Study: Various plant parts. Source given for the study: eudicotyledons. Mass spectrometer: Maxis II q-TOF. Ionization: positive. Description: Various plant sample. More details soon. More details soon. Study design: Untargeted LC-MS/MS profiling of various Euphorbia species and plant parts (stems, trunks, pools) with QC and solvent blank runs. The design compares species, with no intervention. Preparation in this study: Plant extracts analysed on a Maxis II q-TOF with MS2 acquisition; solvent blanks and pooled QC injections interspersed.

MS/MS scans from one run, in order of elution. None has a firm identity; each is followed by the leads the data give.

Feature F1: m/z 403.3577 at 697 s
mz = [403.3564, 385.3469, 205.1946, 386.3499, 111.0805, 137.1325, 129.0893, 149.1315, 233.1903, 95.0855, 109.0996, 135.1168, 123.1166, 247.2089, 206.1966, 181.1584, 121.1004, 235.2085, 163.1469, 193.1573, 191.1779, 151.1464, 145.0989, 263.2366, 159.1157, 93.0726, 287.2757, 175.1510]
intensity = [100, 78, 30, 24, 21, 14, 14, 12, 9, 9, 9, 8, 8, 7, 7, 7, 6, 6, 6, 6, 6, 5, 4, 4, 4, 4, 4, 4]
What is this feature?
Ion C27H47O2+, likely [M+H]+ of C27H46O2; structure open. Estimated probability 0.82.
Assigned peaks: 403.3564: C27H47O2+ precursor; 385.3469: C27H45O+ (loss of H2O); 263.2366: C18H31O+ (loss of C9H16O); 233.1903: C16H25O+ (loss of C11H22O); 205.1946: C15H25+ (loss of C12H22O2); 193.1573: C13H21O+; 181.1584: C12H21O+; 159.1157: C12H15+; 111.0805: C7H11O+; 95.0855: C7H11+

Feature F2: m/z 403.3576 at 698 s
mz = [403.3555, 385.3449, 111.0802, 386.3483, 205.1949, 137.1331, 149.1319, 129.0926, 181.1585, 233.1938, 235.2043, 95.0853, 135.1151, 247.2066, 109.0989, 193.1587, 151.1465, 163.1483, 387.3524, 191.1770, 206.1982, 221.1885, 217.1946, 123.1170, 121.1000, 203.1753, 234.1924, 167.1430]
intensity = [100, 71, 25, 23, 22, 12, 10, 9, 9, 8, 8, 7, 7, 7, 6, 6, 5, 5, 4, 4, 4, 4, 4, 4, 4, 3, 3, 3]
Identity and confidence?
Ion C27H47O2+, likely [M+H]+ of C27H46O2; structure open. Estimated probability 0.82.
Assigned peaks: 403.3555: C27H47O2+ precursor; 385.3449: C27H45O+ (loss of H2O); 247.2066: C17H27O+ (loss of C10H20O); 235.2043: C16H27O+ (loss of C11H20O); 221.1885: C15H25O+ (loss of C12H22O); 217.1946: C16H25+ (loss of C11H22O2); 205.1949: C15H25+ (loss of C12H22O2); 193.1587: C13H21O+; 181.1585: C12H21O+; 167.1430: C11H19O+; 111.0802: C7H11O+; 95.0853: C7H11+

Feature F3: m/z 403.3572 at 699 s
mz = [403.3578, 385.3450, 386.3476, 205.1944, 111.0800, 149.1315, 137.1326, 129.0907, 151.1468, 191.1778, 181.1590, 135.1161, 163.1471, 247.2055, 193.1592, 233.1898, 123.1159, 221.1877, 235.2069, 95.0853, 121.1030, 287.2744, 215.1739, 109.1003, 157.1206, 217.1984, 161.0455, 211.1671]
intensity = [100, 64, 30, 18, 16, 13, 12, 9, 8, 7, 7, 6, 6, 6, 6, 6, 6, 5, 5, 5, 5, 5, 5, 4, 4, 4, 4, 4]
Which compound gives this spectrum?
Ion C27H47O2+, likely [M+H]+ of C27H46O2; structure open. Estimated probability 0.82.
Assigned peaks: 403.3578: C27H47O2+ precursor; 385.3450: C27H45O+ (loss of H2O); 287.2744: C21H35+ (loss of C6H12O2); 247.2055: C17H27O+ (loss of C10H20O); 233.1898: C16H25O+ (loss of C11H22O); 205.1944: C15H25+ (loss of C12H22O2); 193.1592: C13H21O+; 181.1590: C12H21O+; 129.0907: C7H13O2+; 111.0800: C7H11O+; 109.1003: C8H13+; 95.0853: C7H11+

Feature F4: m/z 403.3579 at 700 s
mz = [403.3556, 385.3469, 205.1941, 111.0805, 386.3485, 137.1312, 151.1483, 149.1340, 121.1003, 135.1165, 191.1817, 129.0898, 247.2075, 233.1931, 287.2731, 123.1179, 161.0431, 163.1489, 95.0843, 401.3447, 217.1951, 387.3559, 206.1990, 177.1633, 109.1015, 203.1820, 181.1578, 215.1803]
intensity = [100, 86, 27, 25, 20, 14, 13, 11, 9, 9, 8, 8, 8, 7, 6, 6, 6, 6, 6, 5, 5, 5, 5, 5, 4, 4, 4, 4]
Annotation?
Ion C27H47O2+, likely [M+H]+ of C27H46O2; structure open. A better scan would help confirm this. Estimated probability 0.79.
Assigned peaks: 403.3556: C27H47O2+ precursor; 385.3469: C27H45O+ (loss of H2O); 287.2731: C21H35+ (loss of C6H12O2); 217.1951: C16H25+ (loss of C11H22O2); 215.1803: C16H23+ (loss of C11H24O2); 205.1941: C15H25+ (loss of C12H22O2); 181.1578: C12H21O+; 177.1633: C13H21+; 151.1483: C11H19+; 111.0805: C7H11O+; 109.1015: C8H13+

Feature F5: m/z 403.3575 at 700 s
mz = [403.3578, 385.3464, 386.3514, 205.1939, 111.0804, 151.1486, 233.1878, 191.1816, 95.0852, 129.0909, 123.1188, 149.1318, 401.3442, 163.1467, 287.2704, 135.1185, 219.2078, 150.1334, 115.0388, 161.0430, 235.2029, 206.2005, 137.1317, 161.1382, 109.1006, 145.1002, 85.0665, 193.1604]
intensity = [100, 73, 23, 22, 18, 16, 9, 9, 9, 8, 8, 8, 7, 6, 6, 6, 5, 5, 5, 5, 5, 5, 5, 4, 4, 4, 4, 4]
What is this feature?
Ion C27H47O2+, likely [M+H]+ of C27H46O2; structure open. A better scan would help confirm this. Estimated probability 0.80.
Assigned peaks: 403.3578: C27H47O2+ precursor; 385.3464: C27H45O+ (loss of H2O); 205.1939: C15H25+ (loss of C12H22O2); 151.1486: C11H19+; 145.1002: C11H13+; 129.0909: C7H13O2+; 111.0804: C7H11O+; 109.1006: C8H13+; 95.0852: C7H11+

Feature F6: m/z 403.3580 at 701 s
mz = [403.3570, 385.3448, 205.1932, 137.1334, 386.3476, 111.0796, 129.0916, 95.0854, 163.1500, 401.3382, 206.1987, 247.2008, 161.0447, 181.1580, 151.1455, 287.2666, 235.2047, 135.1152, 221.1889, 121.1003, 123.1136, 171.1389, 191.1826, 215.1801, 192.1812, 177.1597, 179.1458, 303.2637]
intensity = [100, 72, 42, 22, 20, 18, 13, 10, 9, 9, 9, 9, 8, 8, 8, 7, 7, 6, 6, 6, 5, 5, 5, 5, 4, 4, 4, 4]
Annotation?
The ion is C27H47O2+. A better scan would help confirm this.

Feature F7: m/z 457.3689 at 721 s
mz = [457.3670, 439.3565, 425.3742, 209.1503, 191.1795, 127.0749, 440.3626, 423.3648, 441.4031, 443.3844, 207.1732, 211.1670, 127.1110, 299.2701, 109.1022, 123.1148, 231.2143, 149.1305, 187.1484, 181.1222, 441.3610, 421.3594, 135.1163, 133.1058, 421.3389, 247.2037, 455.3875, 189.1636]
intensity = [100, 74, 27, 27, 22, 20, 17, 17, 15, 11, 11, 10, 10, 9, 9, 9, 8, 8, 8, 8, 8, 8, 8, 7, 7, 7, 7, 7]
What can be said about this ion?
The ion is C30H49O3+.

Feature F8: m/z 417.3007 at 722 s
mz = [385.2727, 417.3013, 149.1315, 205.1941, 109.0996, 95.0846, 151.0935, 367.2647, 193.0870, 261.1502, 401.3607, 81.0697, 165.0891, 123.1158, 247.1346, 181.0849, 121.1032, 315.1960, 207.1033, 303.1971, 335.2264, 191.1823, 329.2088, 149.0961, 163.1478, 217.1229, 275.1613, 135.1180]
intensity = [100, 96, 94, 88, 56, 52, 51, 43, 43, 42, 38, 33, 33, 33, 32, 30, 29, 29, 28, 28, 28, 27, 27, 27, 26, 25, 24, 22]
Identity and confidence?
Ion C26H41O4+, likely [M+H]+ of C26H40O4; structure open. Estimated probability 0.79.
Assigned peaks: 417.3013: C26H41O4+ precursor; 385.2727: C25H37O3+ (loss of CH4O); 367.2647: C25H35O2+ (loss of CH6O2); 329.2088: C21H29O3+ (loss of C5H12O); 315.1960: C20H27O3+ (loss of C6H14O); 217.1229: C14H17O2+; 205.1941: C15H25+; 181.0849: C10H13O3+; 149.0961: C10H13O+; 95.0846: C7H11+; 81.0697: C6H9+

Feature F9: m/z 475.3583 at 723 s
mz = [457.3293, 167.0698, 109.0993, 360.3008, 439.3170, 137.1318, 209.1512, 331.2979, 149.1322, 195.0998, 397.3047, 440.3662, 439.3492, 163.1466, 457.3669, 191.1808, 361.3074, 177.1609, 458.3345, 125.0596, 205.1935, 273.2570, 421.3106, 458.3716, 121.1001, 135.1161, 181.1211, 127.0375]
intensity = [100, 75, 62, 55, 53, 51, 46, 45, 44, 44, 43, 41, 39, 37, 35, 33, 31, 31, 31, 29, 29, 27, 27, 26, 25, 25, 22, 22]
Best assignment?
Unknown.

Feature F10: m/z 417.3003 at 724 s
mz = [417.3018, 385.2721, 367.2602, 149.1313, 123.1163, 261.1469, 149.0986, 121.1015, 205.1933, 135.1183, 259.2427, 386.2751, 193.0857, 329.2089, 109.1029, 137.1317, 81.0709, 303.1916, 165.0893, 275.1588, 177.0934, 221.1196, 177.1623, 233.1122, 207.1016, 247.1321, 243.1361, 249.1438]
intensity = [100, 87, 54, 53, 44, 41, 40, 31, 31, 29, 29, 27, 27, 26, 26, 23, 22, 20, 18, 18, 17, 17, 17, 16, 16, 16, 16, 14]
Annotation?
Ion C26H41O4+, likely [M+H]+ of C26H40O4; structure open.

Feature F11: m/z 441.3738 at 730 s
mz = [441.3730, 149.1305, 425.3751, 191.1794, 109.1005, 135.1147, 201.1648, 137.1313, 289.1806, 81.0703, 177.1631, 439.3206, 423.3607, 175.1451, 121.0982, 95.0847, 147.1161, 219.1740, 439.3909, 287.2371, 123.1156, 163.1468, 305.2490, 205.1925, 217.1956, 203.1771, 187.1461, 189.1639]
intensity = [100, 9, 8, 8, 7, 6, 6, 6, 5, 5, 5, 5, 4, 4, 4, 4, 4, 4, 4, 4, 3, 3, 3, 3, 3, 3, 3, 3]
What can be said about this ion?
The ion is C30H49O2+.

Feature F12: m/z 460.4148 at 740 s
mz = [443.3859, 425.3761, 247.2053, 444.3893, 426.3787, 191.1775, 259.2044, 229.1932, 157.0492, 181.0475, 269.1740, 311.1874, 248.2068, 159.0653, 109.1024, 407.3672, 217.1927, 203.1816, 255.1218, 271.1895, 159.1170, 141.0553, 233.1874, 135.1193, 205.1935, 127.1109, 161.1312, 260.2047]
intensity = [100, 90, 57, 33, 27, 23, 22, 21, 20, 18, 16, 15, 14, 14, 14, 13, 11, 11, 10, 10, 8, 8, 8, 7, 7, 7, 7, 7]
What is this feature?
Ion C30H54NO2+, likely [M+NH4]+ of C30H50O2; structure open. A better scan would help confirm this. Estimated probability 0.87.
Assigned peaks: 443.3859: C30H51O2+ (loss of NH3); 425.3761: C30H49O+ (loss of H2O + NH3); 407.3672: C30H47+ (loss of 2 H2O + NH3); 259.2044: C18H27O+; 247.2053: C17H27O+; 159.1170: C12H15+; 127.1109: C8H15O+

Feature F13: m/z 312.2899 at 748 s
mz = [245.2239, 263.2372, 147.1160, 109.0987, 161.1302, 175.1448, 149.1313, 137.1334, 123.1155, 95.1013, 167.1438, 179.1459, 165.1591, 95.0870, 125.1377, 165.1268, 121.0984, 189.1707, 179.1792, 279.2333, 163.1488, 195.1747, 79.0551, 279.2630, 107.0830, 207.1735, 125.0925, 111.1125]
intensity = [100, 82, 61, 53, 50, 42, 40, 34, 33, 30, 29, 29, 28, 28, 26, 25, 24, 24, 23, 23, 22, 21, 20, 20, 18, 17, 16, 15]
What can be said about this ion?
Best ion formula, uncertain: C19H38NO2+.

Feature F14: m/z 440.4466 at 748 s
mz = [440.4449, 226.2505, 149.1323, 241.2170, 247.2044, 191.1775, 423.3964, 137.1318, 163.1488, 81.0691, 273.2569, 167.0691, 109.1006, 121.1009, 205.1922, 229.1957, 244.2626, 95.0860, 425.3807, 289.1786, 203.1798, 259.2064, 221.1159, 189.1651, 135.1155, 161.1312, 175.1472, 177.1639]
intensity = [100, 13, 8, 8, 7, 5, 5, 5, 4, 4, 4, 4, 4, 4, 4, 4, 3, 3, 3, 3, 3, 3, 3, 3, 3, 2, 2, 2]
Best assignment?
Best ion formula, uncertain: C28H58NO2+.

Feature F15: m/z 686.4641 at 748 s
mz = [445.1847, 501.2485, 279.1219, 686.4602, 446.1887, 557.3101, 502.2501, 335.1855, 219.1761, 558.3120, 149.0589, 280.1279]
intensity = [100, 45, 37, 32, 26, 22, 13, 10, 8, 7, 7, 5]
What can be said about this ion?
Ion C40H64NO8+, likely [M+NH4]+ of C40H60O8; structure open. Estimated probability 0.74.
Assigned peaks: 686.4602: C40H64NO8+ precursor; 557.3101: C32H45O8+ (loss of C8H19N); 501.2485: C28H37O8+ (loss of C12H27N); 445.1847: C24H29O8+; 335.1855: C19H27O5+; 279.1219: C15H19O5+; 149.0589: C9H9O2+
Ranked candidates for C40H60O8 [M+NH4]+: 0.17 CC(C)(C)c1cc(CCC(=O)OCC2(COC(=O)CCc3cc(C(C)(C)C)c(O)c(C(C)(C)C)c3)COCOC2)cc(C(C)(C)C)c1O (in silico); 0.83 none of these

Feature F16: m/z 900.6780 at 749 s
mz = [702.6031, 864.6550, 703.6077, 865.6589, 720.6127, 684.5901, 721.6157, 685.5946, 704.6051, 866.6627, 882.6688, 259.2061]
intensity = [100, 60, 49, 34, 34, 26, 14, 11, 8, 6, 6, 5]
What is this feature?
Tentatively the lipid HexCer 44:3;O6 (C50H93NO12, [M+H]+). Estimated probability 0.74.
Assigned peaks: 882.6688: C50H92NO11+ (loss of H2O); 865.6589: C50H91NO10+•; 864.6550: C50H90NO10+ (loss of 2 H2O); 720.6127: C44H82NO6+ (loss of C6H12O6); 702.6031: C44H80NO5+ (loss of C6H14O7); 259.2061: C18H27O+

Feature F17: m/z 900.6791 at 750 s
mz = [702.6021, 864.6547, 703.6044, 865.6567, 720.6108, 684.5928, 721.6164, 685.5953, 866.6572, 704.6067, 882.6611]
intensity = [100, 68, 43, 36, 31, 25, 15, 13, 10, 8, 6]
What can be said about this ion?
Tentatively the lipid HexCer 44:3;O6 (C50H93NO12, [M+H]+). Estimated probability 0.74.
Assigned peaks: 882.6611: C50H92NO11+ (loss of H2O); 864.6547: C50H90NO10+ (loss of 2 H2O); 720.6108: C44H82NO6+ (loss of C6H12O6); 702.6021: C44H80NO5+ (loss of C6H14O7); 685.5953: C41H81O7+

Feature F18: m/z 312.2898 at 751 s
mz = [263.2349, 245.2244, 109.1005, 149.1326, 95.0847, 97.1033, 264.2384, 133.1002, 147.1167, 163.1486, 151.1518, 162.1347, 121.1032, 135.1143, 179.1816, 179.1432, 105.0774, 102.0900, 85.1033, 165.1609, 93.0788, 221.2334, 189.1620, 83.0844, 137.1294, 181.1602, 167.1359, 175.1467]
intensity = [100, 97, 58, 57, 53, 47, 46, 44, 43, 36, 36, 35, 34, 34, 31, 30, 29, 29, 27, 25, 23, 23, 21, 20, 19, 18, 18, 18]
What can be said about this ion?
Best ion formula, uncertain: C19H38NO2+.

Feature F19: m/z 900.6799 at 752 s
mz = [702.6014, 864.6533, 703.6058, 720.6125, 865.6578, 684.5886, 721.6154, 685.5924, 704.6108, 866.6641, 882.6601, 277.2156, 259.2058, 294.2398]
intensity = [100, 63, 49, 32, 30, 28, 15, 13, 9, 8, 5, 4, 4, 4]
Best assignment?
Tentatively the lipid HexCer 44:3;O6 (C50H93NO12, [M+H]+). Estimated probability 0.74.
Assigned peaks: 882.6601: C50H92NO11+ (loss of H2O); 864.6533: C50H90NO10+ (loss of 2 H2O); 720.6125: C44H82NO6+ (loss of C6H12O6); 702.6014: C44H80NO5+ (loss of C6H14O7); 277.2156: C18H29O2+; 259.2058: C18H27O+
